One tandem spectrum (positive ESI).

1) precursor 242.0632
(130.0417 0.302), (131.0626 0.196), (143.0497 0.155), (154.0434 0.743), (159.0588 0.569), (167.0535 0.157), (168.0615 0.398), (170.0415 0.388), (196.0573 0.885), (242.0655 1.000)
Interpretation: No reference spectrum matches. Formula candidates: C6H16N3O3S2+ (score 0.08, explains 44%). Neutral losses: CH2O2 to 196.0573, C2H2O3 to 168.0615. Elutes at 210 s.

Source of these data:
Organism listed for the study: Several mushrooms species
Mass spectrometer: impact HD
Material: mushroom fruiting body tissue
Setting: wild collected, mushroom festival, rural
Extract: methanol
Study: Mount Pisgah Mushrooms 2019 Samples
Tags: Mushrooms, Mount Pisgah
